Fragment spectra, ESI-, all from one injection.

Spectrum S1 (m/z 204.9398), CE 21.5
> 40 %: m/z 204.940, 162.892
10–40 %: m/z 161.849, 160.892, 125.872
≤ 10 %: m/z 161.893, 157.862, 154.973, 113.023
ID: Reads as inorganic or metal-containing ion. Estimated probability 0.80. Retention 2038 s.

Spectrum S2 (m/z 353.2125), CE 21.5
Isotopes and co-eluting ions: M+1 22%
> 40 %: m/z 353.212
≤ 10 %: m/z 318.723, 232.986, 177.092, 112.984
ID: Tentative composition C23H29O3-. Retention 2040 s.

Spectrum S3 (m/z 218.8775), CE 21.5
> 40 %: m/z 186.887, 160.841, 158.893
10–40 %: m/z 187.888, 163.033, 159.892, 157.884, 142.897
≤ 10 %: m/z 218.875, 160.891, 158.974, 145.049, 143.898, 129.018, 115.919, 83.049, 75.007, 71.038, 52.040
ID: Reads as inorganic or metal-containing ion. Estimated probability 0.80. The spectrum may be mixed. Retention 2040 s.

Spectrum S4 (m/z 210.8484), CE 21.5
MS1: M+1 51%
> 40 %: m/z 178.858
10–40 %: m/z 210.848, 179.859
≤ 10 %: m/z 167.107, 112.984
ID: Reads as inorganic or metal-containing ion. Estimated probability 0.80. Retention 2042 s.

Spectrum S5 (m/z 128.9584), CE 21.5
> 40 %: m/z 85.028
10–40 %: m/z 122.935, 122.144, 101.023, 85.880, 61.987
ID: Reads as inorganic or metal-containing ion. A better scan would help confirm this. Estimated probability 0.78. The spectrum may be mixed. Retention 2042 s.

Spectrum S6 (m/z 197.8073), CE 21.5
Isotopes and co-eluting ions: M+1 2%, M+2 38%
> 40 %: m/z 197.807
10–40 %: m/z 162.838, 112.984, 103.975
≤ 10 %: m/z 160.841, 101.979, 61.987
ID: Reads as inorganic or metal-containing ion. Estimated probability 0.80. Retention 2043 s.

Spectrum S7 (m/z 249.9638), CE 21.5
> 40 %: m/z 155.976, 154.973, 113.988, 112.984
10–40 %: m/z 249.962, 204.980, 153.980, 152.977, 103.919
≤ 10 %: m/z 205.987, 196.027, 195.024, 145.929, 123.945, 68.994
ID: Reads as inorganic or metal-containing ion. Estimated probability 0.80. The spectrum may be mixed. Retention 2043 s.

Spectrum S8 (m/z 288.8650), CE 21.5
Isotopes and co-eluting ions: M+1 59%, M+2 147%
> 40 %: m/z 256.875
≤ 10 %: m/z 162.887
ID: Reads as inorganic or metal-containing ion. A better scan would help confirm this. Estimated probability 0.78. Retention 2043 s.

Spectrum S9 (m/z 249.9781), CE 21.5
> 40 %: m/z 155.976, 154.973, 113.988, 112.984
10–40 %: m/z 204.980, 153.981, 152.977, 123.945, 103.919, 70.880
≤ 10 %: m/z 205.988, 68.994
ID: Reads as inorganic or metal-containing ion. Estimated probability 0.80. The spectrum may be mixed. Retention 2044 s.

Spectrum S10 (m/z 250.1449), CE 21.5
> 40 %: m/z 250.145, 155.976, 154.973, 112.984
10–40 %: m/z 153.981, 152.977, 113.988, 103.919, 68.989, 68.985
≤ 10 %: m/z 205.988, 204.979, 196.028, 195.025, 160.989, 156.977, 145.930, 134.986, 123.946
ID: Reads as inorganic or metal-containing ion. Estimated probability 0.80. The spectrum may be mixed. Retention 2044 s.

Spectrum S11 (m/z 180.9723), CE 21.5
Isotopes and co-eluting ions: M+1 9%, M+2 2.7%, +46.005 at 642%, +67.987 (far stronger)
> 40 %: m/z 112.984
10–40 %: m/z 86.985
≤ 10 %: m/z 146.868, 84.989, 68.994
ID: Reads as inorganic or metal-containing ion. Estimated probability 0.80. Retention 2045 s.

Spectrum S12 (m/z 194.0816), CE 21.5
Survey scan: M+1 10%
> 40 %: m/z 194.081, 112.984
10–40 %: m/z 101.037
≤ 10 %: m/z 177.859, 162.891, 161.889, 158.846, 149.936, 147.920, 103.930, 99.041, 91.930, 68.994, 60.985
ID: Reads as inorganic or metal-containing ion. A better scan would help confirm this. Estimated probability 0.78. Retention 2045 s.

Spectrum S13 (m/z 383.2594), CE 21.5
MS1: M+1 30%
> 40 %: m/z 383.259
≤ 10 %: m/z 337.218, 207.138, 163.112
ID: Ion C25H35O3-, likely [M-H]- of C25H36O3; structure open. Class: Benzene and substituted derivatives. Estimated probability 0.99. Retention 2046 s.

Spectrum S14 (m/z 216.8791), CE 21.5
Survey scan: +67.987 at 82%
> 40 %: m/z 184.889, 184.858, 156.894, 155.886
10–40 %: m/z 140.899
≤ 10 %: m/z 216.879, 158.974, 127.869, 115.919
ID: Reads as inorganic or metal-containing ion. Estimated probability 0.80. Retention 2046 s.

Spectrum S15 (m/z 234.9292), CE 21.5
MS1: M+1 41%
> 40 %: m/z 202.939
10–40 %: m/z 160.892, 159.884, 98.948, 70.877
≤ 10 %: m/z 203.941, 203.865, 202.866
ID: Reads as inorganic or metal-containing ion. Estimated probability 0.80. Retention 2046 s.

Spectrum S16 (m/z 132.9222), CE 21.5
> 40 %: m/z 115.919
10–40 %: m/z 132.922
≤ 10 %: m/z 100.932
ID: Reads as inorganic or metal-containing ion. A better scan would help confirm this. Estimated probability 0.78. Retention 2048 s.

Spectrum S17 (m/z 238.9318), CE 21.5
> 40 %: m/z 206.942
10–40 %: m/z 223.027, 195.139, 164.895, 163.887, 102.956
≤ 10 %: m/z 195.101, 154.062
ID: Reads as inorganic or metal-containing ion. Estimated probability 0.80. The spectrum may be mixed. Retention 2048 s.

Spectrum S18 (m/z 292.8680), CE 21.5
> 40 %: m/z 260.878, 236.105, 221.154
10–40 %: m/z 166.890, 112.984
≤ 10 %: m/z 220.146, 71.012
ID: Reads as inorganic or metal-containing ion. Estimated probability 0.80. The spectrum may be mixed. Retention 2048 s.

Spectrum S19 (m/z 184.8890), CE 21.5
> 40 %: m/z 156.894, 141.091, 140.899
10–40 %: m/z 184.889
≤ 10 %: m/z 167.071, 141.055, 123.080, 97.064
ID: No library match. Formula: undetermined. Precursor loses CO to 156.894, CO2 to 140.899. The spectrum may be mixed. Retention 2049 s.

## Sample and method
Source: Solanum lycopersicum
Mass spectrometer: Thermo Q Exactive Plus Orbitrap
Sample metadata: method: C30 reversed phase, negative mode; material: roots; extract: isopropanol/chloroform/methanol lipid extraction; strain: Moneymaker; treatment: control (no waterlogging)
Data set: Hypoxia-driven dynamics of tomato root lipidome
